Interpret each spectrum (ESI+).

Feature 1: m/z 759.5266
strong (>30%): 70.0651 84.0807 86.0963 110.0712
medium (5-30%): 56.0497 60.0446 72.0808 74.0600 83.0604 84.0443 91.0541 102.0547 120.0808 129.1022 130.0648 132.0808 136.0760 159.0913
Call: Low-mass fragments fit 159.0913 C10H11N2+, 136.0760 C8H10NO+, 132.0808 C9H10N+, 130.0648 C9H8N+, 129.1022 C6H13N2O+, 120.0808 C8H10N+, 110.0712 C5H8N3+, 102.0547 C4H8NO2+, 91.0541 C7H7+, 86.0963 C5H12N+, 84.0807 C5H10N+, 84.0443 C4H6NO+, 83.0604 C4H7N2+, 74.0600 C3H8NO+, 72.0808 C4H10N+, 70.0651 C4H8N+, 60.0446 C2H6NO+, 56.0497 C3H6N+. Possible markers: 120.0808 (phenylalanine immonium), 110.0712 (histidine immonium), 84.0807 (lysine or pipecolate immonium). Formula: undetermined. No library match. Retention time: 291 s.

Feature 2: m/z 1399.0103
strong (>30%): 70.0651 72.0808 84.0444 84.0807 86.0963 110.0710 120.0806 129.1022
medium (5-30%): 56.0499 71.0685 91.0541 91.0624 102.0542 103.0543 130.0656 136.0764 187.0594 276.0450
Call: Low-mass fragments fit 130.0656 C9H8N+, 129.1022 C6H13N2O+, 120.0806 C8H10N+, 110.0710 C5H8N3+, 103.0543 C8H7+, 91.0541 C7H7+, 86.0963 C5H12N+, 84.0807 C5H10N+, 84.0444 C4H6NO+, 72.0808 C4H10N+, 70.0651 C4H8N+, 56.0499 C3H6N+. Possible markers: 120.0806 (phenylalanine immonium), 110.0710 (histidine immonium), 86.0963 (leucine or isoleucine immonium). Formula: undetermined. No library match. Retention time: 291 s.

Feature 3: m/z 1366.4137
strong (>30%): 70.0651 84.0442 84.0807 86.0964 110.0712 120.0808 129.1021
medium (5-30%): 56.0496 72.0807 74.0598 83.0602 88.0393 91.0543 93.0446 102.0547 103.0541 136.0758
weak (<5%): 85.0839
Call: Low-mass fragments fit 136.0758 C8H10NO+, 129.1021 C6H13N2O+, 120.0808 C8H10N+, 110.0712 C5H8N3+, 103.0541 C8H7+, 102.0547 C4H8NO2+, 93.0446 C5H5N2+, 91.0543 C7H7+, 88.0393 C3H6NO2+, 86.0964 C5H12N+, 84.0807 C5H10N+, 84.0442 C4H6NO+, 83.0602 C4H7N2+, 74.0598 C3H8NO+, 72.0807 C4H10N+, 70.0651 C4H8N+, 56.0496 C3H6N+. Possible markers: 120.0808 (phenylalanine immonium), 110.0712 (histidine immonium), 86.0964 (leucine or isoleucine immonium). Formula: undetermined. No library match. Retention time: 292 s.

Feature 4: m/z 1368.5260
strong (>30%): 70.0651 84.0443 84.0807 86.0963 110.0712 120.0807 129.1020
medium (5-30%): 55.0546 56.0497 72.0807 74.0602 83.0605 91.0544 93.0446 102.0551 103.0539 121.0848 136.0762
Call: Low-mass fragments fit 129.1020 C6H13N2O+, 120.0807 C8H10N+, 110.0712 C5H8N3+, 103.0539 C8H7+, 102.0551 C4H8NO2+, 93.0446 C5H5N2+, 91.0544 C7H7+, 86.0963 C5H12N+, 84.0807 C5H10N+, 84.0443 C4H6NO+, 83.0605 C4H7N2+, 74.0602 C3H8NO+, 72.0807 C4H10N+, 70.0651 C4H8N+, 56.0497 C3H6N+, 55.0546 C4H7+. Possible markers: 120.0807 (phenylalanine immonium), 110.0712 (histidine immonium), 86.0963 (leucine or isoleucine immonium). Formula: undetermined. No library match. Retention time: 292 s.

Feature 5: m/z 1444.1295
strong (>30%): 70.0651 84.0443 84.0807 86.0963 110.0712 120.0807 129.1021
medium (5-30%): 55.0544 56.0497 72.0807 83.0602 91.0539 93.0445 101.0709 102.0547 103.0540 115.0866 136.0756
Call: Low-mass fragments fit 136.0756 C8H10NO+, 129.1021 C6H13N2O+, 120.0807 C8H10N+, 115.0866 C5H11N2O+, 110.0712 C5H8N3+, 103.0540 C8H7+, 102.0547 C4H8NO2+, 101.0709 C4H9N2O+, 93.0445 C5H5N2+, 91.0539 C7H7+, 86.0963 C5H12N+, 84.0807 C5H10N+, 84.0443 C4H6NO+, 83.0602 C4H7N2+, 72.0807 C4H10N+, 70.0651 C4H8N+, 56.0497 C3H6N+, 55.0544 C4H7+. Possible markers: 136.0756 (tyrosine immonium), 120.0807 (phenylalanine immonium), 110.0712 (histidine immonium). Formula: undetermined. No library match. Retention time: 292 s.

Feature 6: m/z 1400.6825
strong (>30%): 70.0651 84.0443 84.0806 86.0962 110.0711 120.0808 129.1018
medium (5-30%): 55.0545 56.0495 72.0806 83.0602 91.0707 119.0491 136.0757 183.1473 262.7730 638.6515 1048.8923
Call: Low-mass fragments fit 136.0757 C8H10NO+, 129.1018 C6H13N2O+, 120.0808 C8H10N+, 110.0711 C5H8N3+, 86.0962 C5H12N+, 84.0806 C5H10N+, 84.0443 C4H6NO+, 83.0602 C4H7N2+, 72.0806 C4H10N+, 70.0651 C4H8N+, 56.0495 C3H6N+, 55.0545 C4H7+. Possible markers: 136.0757 (tyrosine immonium), 120.0808 (phenylalanine immonium), 110.0711 (histidine immonium). Formula: undetermined. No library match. Retention time: 292 s.

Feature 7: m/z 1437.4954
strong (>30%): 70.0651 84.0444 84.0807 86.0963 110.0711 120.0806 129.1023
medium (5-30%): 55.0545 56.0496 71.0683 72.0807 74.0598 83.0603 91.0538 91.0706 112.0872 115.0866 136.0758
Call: Low-mass fragments fit 136.0758 C8H10NO+, 129.1023 C6H13N2O+, 120.0806 C8H10N+, 115.0866 C5H11N2O+, 112.0872 C5H10N3+, 110.0711 C5H8N3+, 91.0538 C7H7+, 86.0963 C5H12N+, 84.0807 C5H10N+, 84.0444 C4H6NO+, 83.0603 C4H7N2+, 74.0598 C3H8NO+, 72.0807 C4H10N+, 70.0651 C4H8N+, 56.0496 C3H6N+, 55.0545 C4H7+. Possible markers: 136.0758 (tyrosine immonium), 120.0806 (phenylalanine immonium), 110.0711 (histidine immonium). Formula: undetermined. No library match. Retention time: 293 s.

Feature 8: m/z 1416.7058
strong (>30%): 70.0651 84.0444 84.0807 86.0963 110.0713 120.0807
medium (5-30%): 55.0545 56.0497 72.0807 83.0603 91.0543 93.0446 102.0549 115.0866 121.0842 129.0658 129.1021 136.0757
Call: Low-mass fragments fit 136.0757 C8H10NO+, 129.1021 C6H13N2O+, 129.0658 C5H9N2O2+, 120.0807 C8H10N+, 115.0866 C5H11N2O+, 110.0713 C5H8N3+, 102.0549 C4H8NO2+, 93.0446 C5H5N2+, 91.0543 C7H7+, 86.0963 C5H12N+, 84.0807 C5H10N+, 84.0444 C4H6NO+, 83.0603 C4H7N2+, 72.0807 C4H10N+, 70.0651 C4H8N+, 56.0497 C3H6N+, 55.0545 C4H7+. Possible markers: 136.0757 (tyrosine immonium), 120.0807 (phenylalanine immonium), 110.0713 (histidine immonium). Formula: undetermined. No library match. Retention time: 294 s.

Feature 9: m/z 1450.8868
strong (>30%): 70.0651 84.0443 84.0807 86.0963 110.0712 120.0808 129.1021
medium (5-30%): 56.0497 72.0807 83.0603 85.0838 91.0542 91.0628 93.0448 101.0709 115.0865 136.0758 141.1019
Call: Low-mass fragments fit 141.1019 C7H13N2O+, 136.0758 C8H10NO+, 129.1021 C6H13N2O+, 120.0808 C8H10N+, 115.0865 C5H11N2O+, 110.0712 C5H8N3+, 101.0709 C4H9N2O+, 93.0448 C5H5N2+, 91.0542 C7H7+, 86.0963 C5H12N+, 84.0807 C5H10N+, 84.0443 C4H6NO+, 83.0603 C4H7N2+, 72.0807 C4H10N+, 70.0651 C4H8N+, 56.0497 C3H6N+. Possible markers: 136.0758 (tyrosine immonium), 120.0808 (phenylalanine immonium), 110.0712 (histidine immonium). Formula: undetermined. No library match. Retention time: 294 s.

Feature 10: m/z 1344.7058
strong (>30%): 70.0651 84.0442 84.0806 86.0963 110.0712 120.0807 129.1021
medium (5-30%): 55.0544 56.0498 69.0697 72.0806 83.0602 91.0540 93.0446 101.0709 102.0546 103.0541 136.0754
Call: Low-mass fragments fit 136.0754 C8H10NO+, 129.1021 C6H13N2O+, 120.0807 C8H10N+, 110.0712 C5H8N3+, 103.0541 C8H7+, 102.0546 C4H8NO2+, 101.0709 C4H9N2O+, 93.0446 C5H5N2+, 91.0540 C7H7+, 86.0963 C5H12N+, 84.0806 C5H10N+, 84.0442 C4H6NO+, 83.0602 C4H7N2+, 72.0806 C4H10N+, 70.0651 C4H8N+, 69.0697 C5H9+, 56.0498 C3H6N+, 55.0544 C4H7+. Possible markers: 136.0754 (tyrosine immonium), 120.0807 (phenylalanine immonium), 110.0712 (histidine immonium). Formula: undetermined. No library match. Retention time: 294 s.

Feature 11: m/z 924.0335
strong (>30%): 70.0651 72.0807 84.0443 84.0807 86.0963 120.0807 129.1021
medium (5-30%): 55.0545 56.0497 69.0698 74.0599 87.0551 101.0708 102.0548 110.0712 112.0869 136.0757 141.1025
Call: Low-mass fragments fit 141.1025 C7H13N2O+, 136.0757 C8H10NO+, 129.1021 C6H13N2O+, 120.0807 C8H10N+, 112.0869 C5H10N3+, 110.0712 C5H8N3+, 102.0548 C4H8NO2+, 101.0708 C4H9N2O+, 87.0551 C3H7N2O+, 86.0963 C5H12N+, 84.0807 C5H10N+, 84.0443 C4H6NO+, 74.0599 C3H8NO+, 72.0807 C4H10N+, 70.0651 C4H8N+, 69.0698 C5H9+, 56.0497 C3H6N+, 55.0545 C4H7+. Possible markers: 136.0757 (tyrosine immonium), 120.0807 (phenylalanine immonium), 110.0712 (histidine immonium). Formula: undetermined. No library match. Retention time: 294 s.

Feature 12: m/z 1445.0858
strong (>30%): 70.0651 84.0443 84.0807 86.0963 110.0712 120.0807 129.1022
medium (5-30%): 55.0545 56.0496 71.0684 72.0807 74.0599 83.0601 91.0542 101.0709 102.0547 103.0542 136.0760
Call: Low-mass fragments fit 136.0760 C8H10NO+, 129.1022 C6H13N2O+, 120.0807 C8H10N+, 110.0712 C5H8N3+, 103.0542 C8H7+, 102.0547 C4H8NO2+, 101.0709 C4H9N2O+, 91.0542 C7H7+, 86.0963 C5H12N+, 84.0807 C5H10N+, 84.0443 C4H6NO+, 83.0601 C4H7N2+, 74.0599 C3H8NO+, 72.0807 C4H10N+, 70.0651 C4H8N+, 56.0496 C3H6N+, 55.0545 C4H7+. Possible markers: 136.0760 (tyrosine immonium), 120.0807 (phenylalanine immonium), 110.0712 (histidine immonium). Formula: undetermined. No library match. Retention time: 295 s.

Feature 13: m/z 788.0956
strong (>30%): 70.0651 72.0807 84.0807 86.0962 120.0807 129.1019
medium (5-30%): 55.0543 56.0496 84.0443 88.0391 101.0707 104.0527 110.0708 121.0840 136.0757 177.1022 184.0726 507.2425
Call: Low-mass fragments fit 136.0757 C8H10NO+, 129.1019 C6H13N2O+, 120.0807 C8H10N+, 110.0708 C5H8N3+, 101.0707 C4H9N2O+, 88.0391 C3H6NO2+, 86.0962 C5H12N+, 84.0807 C5H10N+, 84.0443 C4H6NO+, 72.0807 C4H10N+, 70.0651 C4H8N+, 56.0496 C3H6N+, 55.0543 C4H7+. Possible markers: 136.0757 (tyrosine immonium), 120.0807 (phenylalanine immonium), 110.0708 (histidine immonium). Formula: undetermined. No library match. Retention time: 295 s.

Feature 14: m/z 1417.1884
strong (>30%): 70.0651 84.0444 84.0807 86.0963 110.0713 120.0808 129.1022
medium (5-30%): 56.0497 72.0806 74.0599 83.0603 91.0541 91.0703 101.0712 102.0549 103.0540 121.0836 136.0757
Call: Low-mass fragments fit 136.0757 C8H10NO+, 129.1022 C6H13N2O+, 120.0808 C8H10N+, 110.0713 C5H8N3+, 103.0540 C8H7+, 102.0549 C4H8NO2+, 101.0712 C4H9N2O+, 91.0541 C7H7+, 86.0963 C5H12N+, 84.0807 C5H10N+, 84.0444 C4H6NO+, 83.0603 C4H7N2+, 74.0599 C3H8NO+, 72.0806 C4H10N+, 70.0651 C4H8N+, 56.0497 C3H6N+. Possible markers: 136.0757 (tyrosine immonium), 120.0808 (phenylalanine immonium), 110.0713 (histidine immonium). Formula: undetermined. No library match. Retention time: 296 s.

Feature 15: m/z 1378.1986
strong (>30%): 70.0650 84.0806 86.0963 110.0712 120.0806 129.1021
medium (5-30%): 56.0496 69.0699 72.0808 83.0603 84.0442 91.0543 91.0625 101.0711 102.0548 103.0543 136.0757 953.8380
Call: Low-mass fragments fit 136.0757 C8H10NO+, 129.1021 C6H13N2O+, 120.0806 C8H10N+, 110.0712 C5H8N3+, 103.0543 C8H7+, 102.0548 C4H8NO2+, 101.0711 C4H9N2O+, 91.0543 C7H7+, 86.0963 C5H12N+, 84.0806 C5H10N+, 84.0442 C4H6NO+, 83.0603 C4H7N2+, 72.0808 C4H10N+, 70.0650 C4H8N+, 69.0699 C5H9+, 56.0496 C3H6N+. Possible markers: 120.0806 (phenylalanine immonium), 110.0712 (histidine immonium), 86.0963 (leucine or isoleucine immonium). Formula: undetermined. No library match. Retention time: 296 s.

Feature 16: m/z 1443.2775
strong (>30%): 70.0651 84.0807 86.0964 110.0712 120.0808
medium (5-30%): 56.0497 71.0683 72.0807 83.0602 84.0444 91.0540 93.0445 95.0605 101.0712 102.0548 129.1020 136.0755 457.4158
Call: Low-mass fragments fit 136.0755 C8H10NO+, 129.1020 C6H13N2O+, 120.0808 C8H10N+, 110.0712 C5H8N3+, 102.0548 C4H8NO2+, 101.0712 C4H9N2O+, 95.0605 C5H7N2+, 93.0445 C5H5N2+, 91.0540 C7H7+, 86.0964 C5H12N+, 84.0807 C5H10N+, 84.0444 C4H6NO+, 83.0602 C4H7N2+, 72.0807 C4H10N+, 70.0651 C4H8N+, 56.0497 C3H6N+. Possible markers: 120.0808 (phenylalanine immonium), 110.0712 (histidine immonium), 86.0964 (leucine or isoleucine immonium). Formula: undetermined. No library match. Retention time: 296 s.

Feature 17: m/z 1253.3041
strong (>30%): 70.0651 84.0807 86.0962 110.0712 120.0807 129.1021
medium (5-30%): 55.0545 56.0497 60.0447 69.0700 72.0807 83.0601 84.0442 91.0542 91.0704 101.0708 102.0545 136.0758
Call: Low-mass fragments fit 136.0758 C8H10NO+, 129.1021 C6H13N2O+, 120.0807 C8H10N+, 110.0712 C5H8N3+, 102.0545 C4H8NO2+, 101.0708 C4H9N2O+, 91.0542 C7H7+, 86.0962 C5H12N+, 84.0807 C5H10N+, 84.0442 C4H6NO+, 83.0601 C4H7N2+, 72.0807 C4H10N+, 70.0651 C4H8N+, 69.0700 C5H9+, 60.0447 C2H6NO+, 56.0497 C3H6N+, 55.0545 C4H7+. Possible markers: 136.0758 (tyrosine immonium), 120.0807 (phenylalanine immonium), 110.0712 (histidine immonium). Formula: undetermined. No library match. Retention time: 296 s.

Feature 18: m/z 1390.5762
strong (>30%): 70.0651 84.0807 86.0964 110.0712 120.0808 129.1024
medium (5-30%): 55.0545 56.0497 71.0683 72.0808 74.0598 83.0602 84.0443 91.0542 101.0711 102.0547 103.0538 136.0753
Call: Low-mass fragments fit 136.0753 C8H10NO+, 129.1024 C6H13N2O+, 120.0808 C8H10N+, 110.0712 C5H8N3+, 103.0538 C8H7+, 102.0547 C4H8NO2+, 101.0711 C4H9N2O+, 91.0542 C7H7+, 86.0964 C5H12N+, 84.0807 C5H10N+, 84.0443 C4H6NO+, 83.0602 C4H7N2+, 74.0598 C3H8NO+, 72.0808 C4H10N+, 70.0651 C4H8N+, 56.0497 C3H6N+, 55.0545 C4H7+. Possible markers: 136.0753 (tyrosine immonium), 120.0808 (phenylalanine immonium), 110.0712 (histidine immonium). Formula: undetermined. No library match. Retention time: 297 s.

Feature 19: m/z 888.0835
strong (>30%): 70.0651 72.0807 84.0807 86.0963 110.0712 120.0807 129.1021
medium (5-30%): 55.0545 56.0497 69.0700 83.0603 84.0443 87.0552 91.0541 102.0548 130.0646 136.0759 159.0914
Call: Low-mass fragments fit 159.0914 C10H11N2+, 136.0759 C8H10NO+, 130.0646 C9H8N+, 129.1021 C6H13N2O+, 120.0807 C8H10N+, 110.0712 C5H8N3+, 102.0548 C4H8NO2+, 91.0541 C7H7+, 87.0552 C3H7N2O+, 86.0963 C5H12N+, 84.0807 C5H10N+, 84.0443 C4H6NO+, 83.0603 C4H7N2+, 72.0807 C4H10N+, 70.0651 C4H8N+, 69.0700 C5H9+, 56.0497 C3H6N+, 55.0545 C4H7+. Possible markers: 136.0759 (tyrosine immonium), 120.0807 (phenylalanine immonium), 110.0712 (histidine immonium). Formula: undetermined. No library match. Retention time: 297 s.

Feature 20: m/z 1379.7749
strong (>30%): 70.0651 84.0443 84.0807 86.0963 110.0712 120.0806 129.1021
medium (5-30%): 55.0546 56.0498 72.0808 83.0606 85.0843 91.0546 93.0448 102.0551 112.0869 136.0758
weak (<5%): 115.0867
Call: Low-mass fragments fit 136.0758 C8H10NO+, 129.1021 C6H13N2O+, 120.0806 C8H10N+, 112.0869 C5H10N3+, 110.0712 C5H8N3+, 102.0551 C4H8NO2+, 93.0448 C5H5N2+, 91.0546 C7H7+, 86.0963 C5H12N+, 84.0807 C5H10N+, 84.0443 C4H6NO+, 83.0606 C4H7N2+, 72.0808 C4H10N+, 70.0651 C4H8N+, 56.0498 C3H6N+, 55.0546 C4H7+. Possible markers: 120.0806 (phenylalanine immonium), 110.0712 (histidine immonium), 86.0963 (leucine or isoleucine immonium). Formula: undetermined. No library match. Retention time: 297 s.

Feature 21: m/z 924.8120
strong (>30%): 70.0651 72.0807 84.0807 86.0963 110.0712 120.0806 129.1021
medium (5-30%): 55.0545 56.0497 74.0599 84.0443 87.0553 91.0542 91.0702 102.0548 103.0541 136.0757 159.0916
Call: Low-mass fragments fit 159.0916 C10H11N2+, 136.0757 C8H10NO+, 129.1021 C6H13N2O+, 120.0806 C8H10N+, 110.0712 C5H8N3+, 103.0541 C8H7+, 102.0548 C4H8NO2+, 91.0542 C7H7+, 87.0553 C3H7N2O+, 86.0963 C5H12N+, 84.0807 C5H10N+, 84.0443 C4H6NO+, 74.0599 C3H8NO+, 72.0807 C4H10N+, 70.0651 C4H8N+, 56.0497 C3H6N+, 55.0545 C4H7+. Possible markers: 136.0757 (tyrosine immonium), 120.0806 (phenylalanine immonium), 110.0712 (histidine immonium). Formula: undetermined. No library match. Retention time: 298 s.

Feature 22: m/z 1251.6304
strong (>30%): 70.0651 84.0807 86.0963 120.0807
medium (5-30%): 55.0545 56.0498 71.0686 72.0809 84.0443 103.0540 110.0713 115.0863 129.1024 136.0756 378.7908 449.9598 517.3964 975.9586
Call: Low-mass fragments fit 136.0756 C8H10NO+, 129.1024 C6H13N2O+, 120.0807 C8H10N+, 115.0863 C5H11N2O+, 110.0713 C5H8N3+, 103.0540 C8H7+, 86.0963 C5H12N+, 84.0807 C5H10N+, 84.0443 C4H6NO+, 72.0809 C4H10N+, 70.0651 C4H8N+, 56.0498 C3H6N+, 55.0545 C4H7+. Possible markers: 136.0756 (tyrosine immonium), 120.0807 (phenylalanine immonium), 110.0713 (histidine immonium). Formula: undetermined. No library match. Retention time: 298 s.

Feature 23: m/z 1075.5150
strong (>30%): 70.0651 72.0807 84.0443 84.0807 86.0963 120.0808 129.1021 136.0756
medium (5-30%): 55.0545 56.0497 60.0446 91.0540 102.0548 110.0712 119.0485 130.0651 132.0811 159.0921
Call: Low-mass fragments fit 159.0921 C10H11N2+, 136.0756 C8H10NO+, 132.0811 C9H10N+, 130.0651 C9H8N+, 129.1021 C6H13N2O+, 120.0808 C8H10N+, 110.0712 C5H8N3+, 102.0548 C4H8NO2+, 91.0540 C7H7+, 86.0963 C5H12N+, 84.0807 C5H10N+, 84.0443 C4H6NO+, 72.0807 C4H10N+, 70.0651 C4H8N+, 60.0446 C2H6NO+, 56.0497 C3H6N+, 55.0545 C4H7+. Possible markers: 159.0921 (tryptophan immonium), 136.0756 (tyrosine immonium), 120.0808 (phenylalanine immonium). Formula: undetermined. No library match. Retention time: 298 s.

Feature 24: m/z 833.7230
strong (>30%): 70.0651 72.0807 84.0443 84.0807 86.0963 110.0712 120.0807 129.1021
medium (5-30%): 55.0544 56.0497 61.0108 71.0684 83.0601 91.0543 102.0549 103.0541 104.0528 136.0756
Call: Low-mass fragments fit 136.0756 C8H10NO+, 129.1021 C6H13N2O+, 120.0807 C8H10N+, 110.0712 C5H8N3+, 103.0541 C8H7+, 102.0549 C4H8NO2+, 91.0543 C7H7+, 86.0963 C5H12N+, 84.0807 C5H10N+, 84.0443 C4H6NO+, 83.0601 C4H7N2+, 72.0807 C4H10N+, 70.0651 C4H8N+, 56.0497 C3H6N+, 55.0544 C4H7+. Possible markers: 136.0756 (tyrosine immonium), 120.0807 (phenylalanine immonium), 110.0712 (histidine immonium). Formula: undetermined. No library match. Retention time: 299 s.

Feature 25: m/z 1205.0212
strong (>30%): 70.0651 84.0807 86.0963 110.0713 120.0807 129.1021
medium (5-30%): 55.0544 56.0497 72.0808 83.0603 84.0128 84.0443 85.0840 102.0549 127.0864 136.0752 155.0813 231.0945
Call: Low-mass fragments fit 155.0813 C7H11N2O2+, 136.0752 C8H10NO+, 129.1021 C6H13N2O+, 127.0864 C6H11N2O+, 120.0807 C8H10N+, 110.0713 C5H8N3+, 102.0549 C4H8NO2+, 86.0963 C5H12N+, 84.0807 C5H10N+, 84.0443 C4H6NO+, 83.0603 C4H7N2+, 72.0808 C4H10N+, 70.0651 C4H8N+, 56.0497 C3H6N+, 55.0544 C4H7+. Possible markers: 136.0752 (tyrosine immonium), 120.0807 (phenylalanine immonium), 110.0713 (histidine immonium). Formula: undetermined. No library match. Retention time: 299 s.

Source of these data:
Species: Mus musculus
Instrument: Q Exactive
Sample: extract: 70% methanol; material: ileum
Study: BAAT knockout mouse metabolome
